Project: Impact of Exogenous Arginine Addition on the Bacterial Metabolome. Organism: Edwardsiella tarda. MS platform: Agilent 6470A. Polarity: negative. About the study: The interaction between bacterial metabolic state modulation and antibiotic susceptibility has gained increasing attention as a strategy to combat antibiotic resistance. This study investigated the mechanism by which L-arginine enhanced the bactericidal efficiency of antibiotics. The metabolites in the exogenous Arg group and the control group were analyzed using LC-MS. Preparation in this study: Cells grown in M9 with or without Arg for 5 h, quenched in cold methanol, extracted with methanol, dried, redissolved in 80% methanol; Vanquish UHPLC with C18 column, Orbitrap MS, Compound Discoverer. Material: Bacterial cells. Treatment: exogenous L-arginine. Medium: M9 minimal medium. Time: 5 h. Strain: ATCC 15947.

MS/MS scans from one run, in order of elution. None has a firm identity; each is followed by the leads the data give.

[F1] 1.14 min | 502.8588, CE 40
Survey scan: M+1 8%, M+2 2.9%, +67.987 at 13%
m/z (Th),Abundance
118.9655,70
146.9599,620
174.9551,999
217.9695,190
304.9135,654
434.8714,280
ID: Reads as inorganic or metal-containing ion. Estimated probability 0.80.

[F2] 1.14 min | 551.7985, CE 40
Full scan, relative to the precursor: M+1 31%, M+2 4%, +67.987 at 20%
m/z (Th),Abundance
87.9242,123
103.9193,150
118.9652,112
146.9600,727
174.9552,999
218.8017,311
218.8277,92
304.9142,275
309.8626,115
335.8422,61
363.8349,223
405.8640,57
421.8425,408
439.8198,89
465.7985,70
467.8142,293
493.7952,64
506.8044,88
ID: Reads as inorganic or metal-containing ion. Estimated probability 0.65.

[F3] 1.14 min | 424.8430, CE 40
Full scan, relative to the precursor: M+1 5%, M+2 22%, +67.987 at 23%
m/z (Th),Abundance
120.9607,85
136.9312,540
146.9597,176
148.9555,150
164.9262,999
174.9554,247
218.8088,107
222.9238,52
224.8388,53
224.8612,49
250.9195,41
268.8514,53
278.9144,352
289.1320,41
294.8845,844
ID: Reads as inorganic or metal-containing ion. Estimated probability 0.80.

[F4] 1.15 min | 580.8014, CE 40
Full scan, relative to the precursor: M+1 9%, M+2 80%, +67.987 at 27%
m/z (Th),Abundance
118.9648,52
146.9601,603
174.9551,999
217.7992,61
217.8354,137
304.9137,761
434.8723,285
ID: Reads as inorganic or metal-containing ion. Estimated probability 0.80.

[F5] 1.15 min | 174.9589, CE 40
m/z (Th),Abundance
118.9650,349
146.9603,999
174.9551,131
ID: Reads as inorganic or metal-containing ion. Estimated probability 0.80. The spectrum may be mixed.

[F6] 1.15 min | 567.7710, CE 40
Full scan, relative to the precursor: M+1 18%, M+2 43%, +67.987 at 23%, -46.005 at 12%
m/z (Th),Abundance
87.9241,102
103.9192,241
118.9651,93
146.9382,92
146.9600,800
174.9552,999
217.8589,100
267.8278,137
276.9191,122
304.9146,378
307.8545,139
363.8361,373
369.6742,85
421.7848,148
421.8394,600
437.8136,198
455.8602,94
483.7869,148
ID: Reads as inorganic or metal-containing ion. Estimated probability 0.80.

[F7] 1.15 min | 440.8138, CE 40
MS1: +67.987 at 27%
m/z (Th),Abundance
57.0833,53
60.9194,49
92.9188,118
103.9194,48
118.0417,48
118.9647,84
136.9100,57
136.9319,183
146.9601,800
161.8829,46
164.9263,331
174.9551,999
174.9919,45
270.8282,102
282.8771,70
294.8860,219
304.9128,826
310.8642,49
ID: Reads as inorganic or metal-containing ion. Estimated probability 0.80.

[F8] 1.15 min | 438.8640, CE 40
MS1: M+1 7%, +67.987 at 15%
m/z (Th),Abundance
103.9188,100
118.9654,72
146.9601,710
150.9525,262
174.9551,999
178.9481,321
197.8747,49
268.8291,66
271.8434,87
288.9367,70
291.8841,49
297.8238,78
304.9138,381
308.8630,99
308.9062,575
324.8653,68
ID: Reads as inorganic or metal-containing ion. Estimated probability 0.80.

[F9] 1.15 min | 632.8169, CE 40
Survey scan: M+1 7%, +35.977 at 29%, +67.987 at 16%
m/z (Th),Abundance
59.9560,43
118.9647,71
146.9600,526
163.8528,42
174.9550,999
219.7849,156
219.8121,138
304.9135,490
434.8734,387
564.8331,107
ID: Reads as inorganic or metal-containing ion. Estimated probability 0.80.

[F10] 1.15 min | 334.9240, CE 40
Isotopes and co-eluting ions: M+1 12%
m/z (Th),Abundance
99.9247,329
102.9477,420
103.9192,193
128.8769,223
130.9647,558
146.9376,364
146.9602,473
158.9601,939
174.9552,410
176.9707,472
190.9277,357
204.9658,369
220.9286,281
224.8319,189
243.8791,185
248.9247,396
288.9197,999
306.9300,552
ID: Reads as inorganic or metal-containing ion. Estimated probability 0.65.

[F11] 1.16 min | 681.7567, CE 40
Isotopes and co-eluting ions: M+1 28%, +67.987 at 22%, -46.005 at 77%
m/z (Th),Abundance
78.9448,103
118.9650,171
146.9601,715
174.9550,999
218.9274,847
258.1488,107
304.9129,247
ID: Reads as inorganic or metal-containing ion. Estimated probability 0.65.

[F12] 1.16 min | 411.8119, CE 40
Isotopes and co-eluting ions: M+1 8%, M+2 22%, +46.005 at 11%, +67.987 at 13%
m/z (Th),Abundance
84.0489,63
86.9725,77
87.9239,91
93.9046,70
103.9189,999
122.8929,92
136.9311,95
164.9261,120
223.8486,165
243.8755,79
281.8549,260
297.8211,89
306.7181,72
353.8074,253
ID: Reads as inorganic or metal-containing ion. Estimated probability 0.65.

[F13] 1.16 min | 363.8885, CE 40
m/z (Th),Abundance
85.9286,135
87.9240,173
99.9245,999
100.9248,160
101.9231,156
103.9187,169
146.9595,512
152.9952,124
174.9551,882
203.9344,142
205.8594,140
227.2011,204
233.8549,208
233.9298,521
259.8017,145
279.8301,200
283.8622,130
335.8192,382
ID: Reads as inorganic or metal-containing ion. Estimated probability 0.65. The spectrum may be mixed.

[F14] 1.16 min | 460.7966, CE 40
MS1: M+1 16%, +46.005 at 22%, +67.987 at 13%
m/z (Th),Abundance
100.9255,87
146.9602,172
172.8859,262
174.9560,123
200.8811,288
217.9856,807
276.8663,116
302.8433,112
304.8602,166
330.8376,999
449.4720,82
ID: Reads as inorganic or metal-containing ion. Estimated probability 0.65.

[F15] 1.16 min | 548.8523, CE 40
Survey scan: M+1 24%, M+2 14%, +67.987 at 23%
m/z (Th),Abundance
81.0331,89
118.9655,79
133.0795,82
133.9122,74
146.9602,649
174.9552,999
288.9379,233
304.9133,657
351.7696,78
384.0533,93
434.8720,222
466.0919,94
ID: Reads as inorganic or metal-containing ion. Estimated probability 0.80.

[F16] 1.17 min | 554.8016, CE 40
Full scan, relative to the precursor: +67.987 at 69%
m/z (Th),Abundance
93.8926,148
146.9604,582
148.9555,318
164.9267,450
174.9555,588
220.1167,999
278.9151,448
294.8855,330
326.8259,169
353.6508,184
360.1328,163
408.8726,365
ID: Reads as inorganic or metal-containing ion. Estimated probability 0.65.

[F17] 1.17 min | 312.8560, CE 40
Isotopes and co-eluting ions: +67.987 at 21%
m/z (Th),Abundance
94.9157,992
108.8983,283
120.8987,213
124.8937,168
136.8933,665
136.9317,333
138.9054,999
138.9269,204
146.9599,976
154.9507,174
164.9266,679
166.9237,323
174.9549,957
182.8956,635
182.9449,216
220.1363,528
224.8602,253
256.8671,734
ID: Reads as inorganic or metal-containing ion. Estimated probability 0.80.

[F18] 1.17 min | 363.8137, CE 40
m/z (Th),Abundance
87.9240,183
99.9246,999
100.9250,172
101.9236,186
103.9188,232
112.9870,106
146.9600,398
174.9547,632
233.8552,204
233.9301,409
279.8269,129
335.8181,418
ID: Reads as inorganic or metal-containing ion. Estimated probability 0.65. The spectrum may be mixed.

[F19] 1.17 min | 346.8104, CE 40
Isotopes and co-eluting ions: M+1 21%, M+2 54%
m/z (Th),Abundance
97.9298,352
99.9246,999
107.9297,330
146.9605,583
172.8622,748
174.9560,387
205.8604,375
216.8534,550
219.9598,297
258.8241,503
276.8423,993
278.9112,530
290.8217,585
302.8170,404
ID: Reads as inorganic or metal-containing ion. Estimated probability 0.65.

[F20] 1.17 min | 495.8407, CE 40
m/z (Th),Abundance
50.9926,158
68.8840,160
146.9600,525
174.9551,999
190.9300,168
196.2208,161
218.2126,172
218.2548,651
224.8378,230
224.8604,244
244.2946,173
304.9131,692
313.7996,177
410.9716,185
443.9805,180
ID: Reads as inorganic or metal-containing ion. Estimated probability 0.65.

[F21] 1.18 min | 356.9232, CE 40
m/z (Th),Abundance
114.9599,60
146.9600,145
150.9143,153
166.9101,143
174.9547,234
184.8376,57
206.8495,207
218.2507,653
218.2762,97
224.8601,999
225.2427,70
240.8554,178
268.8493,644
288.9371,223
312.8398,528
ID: Reads as inorganic or metal-containing ion. Estimated probability 0.80. The spectrum may be mixed.

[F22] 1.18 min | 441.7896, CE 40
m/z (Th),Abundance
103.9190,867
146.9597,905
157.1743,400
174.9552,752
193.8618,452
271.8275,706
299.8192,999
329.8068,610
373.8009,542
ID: Reads as inorganic or metal-containing ion. Estimated probability 0.65. The spectrum may be mixed.

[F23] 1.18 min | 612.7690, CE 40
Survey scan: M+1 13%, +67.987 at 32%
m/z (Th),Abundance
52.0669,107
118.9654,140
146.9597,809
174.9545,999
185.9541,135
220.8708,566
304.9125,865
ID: Reads as inorganic or metal-containing ion. Estimated probability 0.65.

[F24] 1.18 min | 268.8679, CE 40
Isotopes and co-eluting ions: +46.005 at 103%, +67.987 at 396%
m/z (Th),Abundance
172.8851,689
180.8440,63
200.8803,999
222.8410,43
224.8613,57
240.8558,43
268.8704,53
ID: Reads as inorganic or metal-containing ion. Estimated probability 0.80.

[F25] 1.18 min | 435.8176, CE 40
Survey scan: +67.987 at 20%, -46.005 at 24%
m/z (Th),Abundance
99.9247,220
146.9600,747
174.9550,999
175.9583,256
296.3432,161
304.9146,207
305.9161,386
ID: Reads as inorganic or metal-containing ion. Estimated probability 0.65.
